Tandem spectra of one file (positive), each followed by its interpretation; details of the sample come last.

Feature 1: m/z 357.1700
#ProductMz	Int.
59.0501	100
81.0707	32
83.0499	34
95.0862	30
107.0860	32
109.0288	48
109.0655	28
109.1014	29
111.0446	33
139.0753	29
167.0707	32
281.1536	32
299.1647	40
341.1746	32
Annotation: Tentative composition C21H25O5+. Confidence 0.81. Elutes at 9.4 min.
Peak assignments: 59.0501 C3H7O+; 81.0707 C6H9+; 83.0499 C5H7O+; 95.0862 C7H11+; 107.0860 C8H11+; 109.0288 C6H5O2+; 109.0655 C7H9O+; 109.1014 C8H13+; 111.0446 C6H7O2+; 139.0753 C8H11O2+; 167.0707 C9H11O3+; 281.1536 C19H21O2+ loss of C2H4O3; 299.1647 C19H23O3+ loss of C2H2O2

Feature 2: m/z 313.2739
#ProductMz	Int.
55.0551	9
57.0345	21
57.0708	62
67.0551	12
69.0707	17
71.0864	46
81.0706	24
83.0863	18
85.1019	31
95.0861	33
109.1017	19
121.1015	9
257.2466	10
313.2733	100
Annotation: Tentatively the lipid MG 16:0 (C19H38O4, [M+H-H2O]+). Confidence 0.68. Elutes at 9.5 min.
Peak assignments: 55.0551 C4H7+; 57.0345 C3H5O+; 57.0708 C4H9+; 67.0551 C5H7+; 69.0707 C5H9+; 71.0864 C5H11+; 81.0706 C6H9+; 83.0863 C6H11+; 85.1019 C6H13+; 95.0861 C7H11+; 109.1017 C8H13+; 313.2733 C19H37O3+ (precursor)

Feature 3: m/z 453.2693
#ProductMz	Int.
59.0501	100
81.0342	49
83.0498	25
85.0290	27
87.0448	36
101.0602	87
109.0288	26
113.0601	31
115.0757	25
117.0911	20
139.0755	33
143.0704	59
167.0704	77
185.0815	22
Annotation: Ion C21H41O10+, likely [M+H]+ of C21H40O10; structure open. Confidence 0.75. Elutes at 9.2 min.
Peak assignments: 59.0501 C3H7O+; 81.0342 C5H5O+; 83.0498 C5H7O+; 85.0290 C4H5O2+; 87.0448 C4H7O2+; 101.0602 C5H9O2+; 109.0288 C6H5O2+; 113.0601 C6H9O2+; 115.0757 C6H11O2+; 117.0911 C6H13O2+; 139.0755 C8H11O2+; 143.0704 C7H11O3+; 167.0704 C9H11O3+; 185.0815 C9H13O4+

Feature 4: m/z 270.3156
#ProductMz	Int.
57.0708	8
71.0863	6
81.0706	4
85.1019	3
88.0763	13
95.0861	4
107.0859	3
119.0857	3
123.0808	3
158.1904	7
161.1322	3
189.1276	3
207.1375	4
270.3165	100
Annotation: Tentative composition C18H40N+. Elutes at 9.7 min.

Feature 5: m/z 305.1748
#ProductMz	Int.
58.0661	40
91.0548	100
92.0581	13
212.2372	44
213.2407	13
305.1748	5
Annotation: Tentative composition C18H25O4+. Elutes at 9.7 min.

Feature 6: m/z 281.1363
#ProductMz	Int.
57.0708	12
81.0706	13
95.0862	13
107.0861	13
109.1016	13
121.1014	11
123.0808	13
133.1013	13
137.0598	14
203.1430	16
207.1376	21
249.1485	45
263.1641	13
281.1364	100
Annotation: Ion C13H22NaO5+, likely [M+Na]+ of C13H22O5; structure open. This ion alone may not settle the call. Confidence 0.92. Elutes at 9.7 min.
Peak assignments: 57.0708 C4H9+; 81.0706 C6H9+; 95.0862 C7H11+; 107.0861 C8H11+; 109.1016 C8H13+; 137.0598 C8H9O2+; 281.1364 C13H22NaO5+ (precursor)

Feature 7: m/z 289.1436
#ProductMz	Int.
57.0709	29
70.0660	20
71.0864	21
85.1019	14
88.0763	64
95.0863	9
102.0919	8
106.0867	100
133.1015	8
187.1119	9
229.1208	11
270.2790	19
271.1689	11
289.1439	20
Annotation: By mass alone: 106.0867 C4H12NO2+, 102.0919 C5H12NO+, 95.0863 C7H11+, 88.0763 C4H10NO+, 85.1019 C6H13+, 71.0864 C5H11+, 70.0660 C4H8N+. Elutes at 9.5 min.

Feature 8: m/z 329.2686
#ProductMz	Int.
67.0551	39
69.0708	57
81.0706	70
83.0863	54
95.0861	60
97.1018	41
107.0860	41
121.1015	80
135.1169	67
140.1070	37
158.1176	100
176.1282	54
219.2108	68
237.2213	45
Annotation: Ion formula C19H37O4+; adduct and structure open. Likely class: Glycerolipids. Confidence 1.00. Elutes at 9.6 min.
Peak assignments: 67.0551 C5H7+; 69.0708 C5H9+; 81.0706 C6H9+; 83.0863 C6H11+; 95.0861 C7H11+; 97.1018 C7H13+; 107.0860 C8H11+; 135.1169 C10H15+; 219.2108 C16H27+; 237.2213 C16H29O+ loss of C3H8O3

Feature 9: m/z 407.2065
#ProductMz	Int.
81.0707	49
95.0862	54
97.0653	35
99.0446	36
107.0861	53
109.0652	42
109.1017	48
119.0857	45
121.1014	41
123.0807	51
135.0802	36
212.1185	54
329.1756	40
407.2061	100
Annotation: Ion C22H31O7+, likely [M+H]+ of C22H30O7; structure open. Confidence 0.88. Elutes at 9.7 min.
Peak assignments: 81.0707 C6H9+; 95.0862 C7H11+; 97.0653 C6H9O+; 99.0446 C5H7O2+; 107.0861 C8H11+; 109.0652 C7H9O+; 109.1017 C8H13+; 119.0857 C9H11+; 135.0802 C9H11O+; 329.1756 C20H25O4+ loss of C2H6O3; 407.2061 C22H31O7+ (precursor)

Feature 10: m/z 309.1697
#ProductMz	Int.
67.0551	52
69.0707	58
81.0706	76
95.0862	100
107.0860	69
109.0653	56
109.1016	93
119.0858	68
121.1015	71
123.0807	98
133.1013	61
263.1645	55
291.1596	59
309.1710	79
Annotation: Ion formula C17H25O5+; adduct and structure open. This scan alone may not settle the call. Confidence 0.98. Elutes at 9.5 min.
Peak assignments: 67.0551 C5H7+; 69.0707 C5H9+; 81.0706 C6H9+; 95.0862 C7H11+; 107.0860 C8H11+; 109.0653 C7H9O+; 109.1016 C8H13+; 119.0858 C9H11+; 263.1645 C16H23O3+ loss of CH2O2; 291.1596 C17H23O4+ loss of H2O; 309.1710 C17H25O5+ (precursor)

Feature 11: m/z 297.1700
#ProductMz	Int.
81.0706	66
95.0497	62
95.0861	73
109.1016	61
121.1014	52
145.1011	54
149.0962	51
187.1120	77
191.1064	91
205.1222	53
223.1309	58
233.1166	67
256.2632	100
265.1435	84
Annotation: Ion C16H25O5+, likely [M+H]+ of C16H24O5; structure open. Confidence 0.85. Elutes at 9.7 min.
Peak assignments: 81.0706 C6H9+; 95.0497 C6H7O+; 95.0861 C7H11+; 109.1016 C8H13+; 145.1011 C11H13+; 149.0962 C10H13O+; 187.1120 C13H15O+; 191.1064 C12H15O2+; 205.1222 C13H17O2+ loss of C3H8O3; 265.1435 C15H21O4+ loss of CH4O

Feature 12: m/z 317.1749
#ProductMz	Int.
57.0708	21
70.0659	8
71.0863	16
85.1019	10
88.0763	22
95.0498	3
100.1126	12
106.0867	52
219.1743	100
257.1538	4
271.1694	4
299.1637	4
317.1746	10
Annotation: Ion C19H25O4+, likely [M+H]+ of C19H24O4; structure open. Confidence 0.77. Elutes at 9.2 min.
Peak assignments: 57.0708 C4H9+; 71.0863 C5H11+; 85.1019 C6H13+; 219.1743 C15H23O+ loss of C4H2O3; 257.1538 C17H21O2+ loss of C2H4O2; 317.1746 C19H25O4+ (precursor)

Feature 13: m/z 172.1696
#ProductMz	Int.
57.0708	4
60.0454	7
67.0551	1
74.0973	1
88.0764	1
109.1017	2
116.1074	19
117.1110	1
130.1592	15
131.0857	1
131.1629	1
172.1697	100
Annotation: [M+H]+ of C10H21NO, probably N,N-Dibutylacetamide, CCCCN(CCCC)C(C)=O. Confidence 0.71. Elutes at 9.4 min.
Ranked candidates for C10H21NO [M+H]+: N,N-Dibutylacetamide, CCCCN(CCCC)C(C)=O, p=71%; not listed, p=29%
Peak assignments: 57.0708 C4H9+ (*CCCC); 60.0454 C2H6NO+; 67.0551 C5H7+; 74.0973 C4H12N+ loss of C6H10O; 88.0764 C4H10NO+ loss of C6H12; 109.1017 C8H13+ loss of C2H9NO; 116.1074 C6H14NO+ (*N(CCCC)C(C)=O); 130.1592 C8H20N+ loss of C2H2O; 172.1697 C10H22NO+ (precursor)

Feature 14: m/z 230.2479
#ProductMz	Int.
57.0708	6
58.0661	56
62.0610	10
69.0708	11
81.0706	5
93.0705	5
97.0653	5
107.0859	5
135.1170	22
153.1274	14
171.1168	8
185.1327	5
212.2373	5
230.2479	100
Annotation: Ion C14H32NO+, likely [M+H]+ of C14H31NO; structure open. Confidence 0.78. Elutes at 9.4 min.
Peak assignments: 57.0708 C4H9+; 58.0661 C3H8N+; 62.0610 C2H8NO+; 69.0708 C5H9+; 81.0706 C6H9+; 212.2373 C14H30N+ loss of H2O; 230.2479 C14H32NO+ (precursor)

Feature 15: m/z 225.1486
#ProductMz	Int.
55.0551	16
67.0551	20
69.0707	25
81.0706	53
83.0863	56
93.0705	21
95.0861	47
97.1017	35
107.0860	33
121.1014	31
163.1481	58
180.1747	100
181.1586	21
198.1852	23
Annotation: Ion formula C13H21O3+; adduct and structure open. Confidence 0.98. Elutes at 9.4 min.
Peak assignments: 55.0551 C4H7+; 67.0551 C5H7+; 69.0707 C5H9+; 81.0706 C6H9+; 83.0863 C6H11+; 93.0705 C7H9+; 95.0861 C7H11+; 97.1017 C7H13+; 107.0860 C8H11+; 163.1481 C12H19+ loss of CH2O3; 181.1586 C12H21O+ loss of CO2

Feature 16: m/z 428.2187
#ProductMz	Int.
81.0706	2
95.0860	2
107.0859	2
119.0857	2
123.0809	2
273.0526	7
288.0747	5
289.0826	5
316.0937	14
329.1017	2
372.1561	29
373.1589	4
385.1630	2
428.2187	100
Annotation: Likely metal adduct ion. Confidence 0.66. Elutes at 9.6 min.

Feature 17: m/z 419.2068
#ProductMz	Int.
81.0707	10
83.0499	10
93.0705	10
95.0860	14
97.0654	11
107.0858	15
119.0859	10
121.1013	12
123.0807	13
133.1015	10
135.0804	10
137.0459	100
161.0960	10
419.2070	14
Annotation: Tentative composition C23H31O7+. Confidence 0.77. Elutes at 9.3 min.
Peak assignments: 81.0707 C6H9+; 83.0499 C5H7O+; 93.0705 C7H9+; 95.0860 C7H11+; 97.0654 C6H9O+; 107.0858 C8H11+; 119.0859 C9H11+; 135.0804 C9H11O+; 137.0459 C4H9O5+; 161.0960 C11H13O+; 419.2070 C23H31O7+ (precursor)

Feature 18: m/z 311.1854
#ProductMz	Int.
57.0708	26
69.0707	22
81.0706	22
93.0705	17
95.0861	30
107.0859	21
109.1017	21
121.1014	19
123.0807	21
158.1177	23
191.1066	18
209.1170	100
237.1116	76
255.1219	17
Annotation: Ion C17H27O5+, likely [M+H]+ of C17H26O5; structure open. Confidence 0.86. Elutes at 9.3 min.
Peak assignments: 57.0708 C4H9+; 69.0707 C5H9+; 81.0706 C6H9+; 93.0705 C7H9+; 95.0861 C7H11+; 107.0859 C8H11+; 109.1017 C8H13+; 191.1066 C12H15O2+; 209.1170 C12H17O3+

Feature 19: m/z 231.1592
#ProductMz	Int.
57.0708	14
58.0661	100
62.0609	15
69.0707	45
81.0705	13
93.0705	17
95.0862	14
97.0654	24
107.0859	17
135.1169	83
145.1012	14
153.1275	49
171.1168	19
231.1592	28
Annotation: Ion formula C12H23O4+; adduct and structure open. Confidence 1.00. Elutes at 9.4 min.
Peak assignments: 57.0708 C4H9+; 69.0707 C5H9+; 81.0705 C6H9+; 93.0705 C7H9+; 95.0862 C7H11+; 97.0654 C6H9O+; 107.0859 C8H11+; 135.1169 C10H15+ loss of C2H8O4; 145.1012 C11H13+ loss of CH10O4; 153.1275 C10H17O+ loss of C2H6O3; 231.1592 C12H23O4+ (precursor)

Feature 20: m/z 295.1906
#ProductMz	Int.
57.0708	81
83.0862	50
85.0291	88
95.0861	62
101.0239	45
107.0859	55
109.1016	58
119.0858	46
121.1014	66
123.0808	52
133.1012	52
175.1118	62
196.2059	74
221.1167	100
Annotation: Ion formula C17H27O4+; adduct and structure open. Confidence 1.00. Elutes at 9.7 min.
Peak assignments: 57.0708 C4H9+; 83.0862 C6H11+; 85.0291 C4H5O2+; 95.0861 C7H11+; 101.0239 C4H5O3+; 107.0859 C8H11+; 109.1016 C8H13+; 119.0858 C9H11+; 175.1118 C12H15O+

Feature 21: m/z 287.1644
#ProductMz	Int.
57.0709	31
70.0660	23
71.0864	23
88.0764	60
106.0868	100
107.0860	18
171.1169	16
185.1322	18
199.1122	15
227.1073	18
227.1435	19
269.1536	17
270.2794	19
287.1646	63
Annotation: Mass differences fit H2O to 269.1536, C2H4O2 to 227.1435. By mass alone: 171.1169 C13H15+, 107.0860 C8H11+, 106.0868 C4H12NO2+, 88.0764 C4H10NO+, 71.0864 C5H11+, 70.0660 C4H8N+. Elutes at 9.5 min.

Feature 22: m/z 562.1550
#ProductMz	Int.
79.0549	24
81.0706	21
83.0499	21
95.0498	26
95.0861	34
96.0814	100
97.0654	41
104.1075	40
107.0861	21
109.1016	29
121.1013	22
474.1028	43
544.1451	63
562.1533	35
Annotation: Mass differences fit H2O to 544.1451. Tentative formulas, best first: C26H28NO13+ (score 0.85, explains 96%). Assuming C26H28NO13+: fragment formulas: 544.1451 C26H26NO12+, 474.1028 C22H20NO11+, 109.1016 C8H13+, 107.0861 C8H11+, 104.1075 C5H14NO+, 97.0654 C6H9O+, 96.0814 C6H10N+, 95.0861 C7H11+, 95.0498 C6H7O+, 83.0499 C5H7O+, 81.0706 C6H9+, 79.0549 C6H7+. Elutes at 9.5 min.

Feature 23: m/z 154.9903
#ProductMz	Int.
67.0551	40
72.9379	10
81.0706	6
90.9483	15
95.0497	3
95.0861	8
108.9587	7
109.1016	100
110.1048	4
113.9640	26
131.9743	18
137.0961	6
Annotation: Probably not a sample metabolite as such: iron adduct ion, FeC4H7N2O+. This scan alone may not settle the call. Confidence 0.94. Elutes at 9.6 min.

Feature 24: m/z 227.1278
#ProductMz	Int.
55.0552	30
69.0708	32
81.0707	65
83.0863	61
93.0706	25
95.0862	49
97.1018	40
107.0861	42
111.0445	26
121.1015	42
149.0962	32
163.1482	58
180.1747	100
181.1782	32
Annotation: Ion C12H19O4+, likely [M+H]+ of C12H18O4; structure open. Confidence 0.97. Elutes at 9.4 min.
Peak assignments: 55.0552 C4H7+; 69.0708 C5H9+; 81.0707 C6H9+; 83.0863 C6H11+; 93.0706 C7H9+; 95.0862 C7H11+; 97.1018 C7H13+; 107.0861 C8H11+; 111.0445 C6H7O2+; 149.0962 C10H13O+ loss of C2H6O3

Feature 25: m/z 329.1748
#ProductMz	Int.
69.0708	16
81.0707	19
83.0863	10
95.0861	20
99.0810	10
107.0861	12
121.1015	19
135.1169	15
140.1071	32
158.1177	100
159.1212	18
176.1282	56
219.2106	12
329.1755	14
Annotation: Tentative composition C20H25O4+. Some main peaks are unassigned, so the spectrum may be mixed. Elutes at 9.6 min.

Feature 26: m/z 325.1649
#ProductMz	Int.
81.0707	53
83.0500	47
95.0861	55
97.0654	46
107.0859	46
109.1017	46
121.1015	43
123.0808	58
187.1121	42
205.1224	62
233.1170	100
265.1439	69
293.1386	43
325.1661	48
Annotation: Ion C17H25O6+, likely [M+H]+ of C17H24O6; structure open. Confidence 0.80. Elutes at 9.2 min.
Peak assignments: 81.0707 C6H9+; 83.0500 C5H7O+; 95.0861 C7H11+; 97.0654 C6H9O+; 107.0859 C8H11+; 109.1017 C8H13+; 187.1121 C13H15O+; 205.1224 C13H17O2+; 265.1439 C15H21O4+ loss of C2H4O2; 293.1386 C16H21O5+ loss of CH4O; 325.1661 C17H25O6+ (precursor)

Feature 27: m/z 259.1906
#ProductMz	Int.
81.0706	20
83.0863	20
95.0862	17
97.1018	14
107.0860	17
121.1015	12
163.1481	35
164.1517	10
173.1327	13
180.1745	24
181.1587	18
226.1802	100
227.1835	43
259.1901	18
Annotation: Ion C14H27O4+, likely [M+H]+ of C14H26O4; structure open. Elutes at 9.4 min.

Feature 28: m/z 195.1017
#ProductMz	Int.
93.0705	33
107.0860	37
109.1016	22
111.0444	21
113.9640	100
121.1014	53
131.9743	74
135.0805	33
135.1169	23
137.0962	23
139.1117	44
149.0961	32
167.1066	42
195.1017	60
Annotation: Ion formula C11H15O3+; adduct and structure open. Confidence 0.99. Elutes at 9.7 min.
Peak assignments: 93.0705 C7H9+; 107.0860 C8H11+ loss of C3H4O3; 109.1016 C8H13+ loss of C3H2O3; 111.0444 C6H7O2+ loss of C5H8O; 135.0805 C9H11O+ loss of C2H4O2; 137.0962 C9H13O+ loss of C2H2O2; 139.1117 C9H15O+ loss of C2O2; 149.0961 C10H13O+ loss of CH2O2; 167.1066 C10H15O2+ loss of CO; 195.1017 C11H15O3+ (precursor)

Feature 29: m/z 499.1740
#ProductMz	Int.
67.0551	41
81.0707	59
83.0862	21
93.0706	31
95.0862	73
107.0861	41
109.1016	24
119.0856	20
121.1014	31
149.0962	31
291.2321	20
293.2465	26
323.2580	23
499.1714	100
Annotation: By mass alone: 119.0856 C9H11+, 109.1016 C8H13+, 107.0861 C8H11+, 95.0862 C7H11+, 93.0706 C7H9+, 83.0862 C6H11+, 81.0707 C6H9+. Elutes at 9.4 min.

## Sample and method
Listed for the study as a whole: Synechococcus, environmental samples
Instrument: Q Exactive
Method: Pos mode, MS2
Project: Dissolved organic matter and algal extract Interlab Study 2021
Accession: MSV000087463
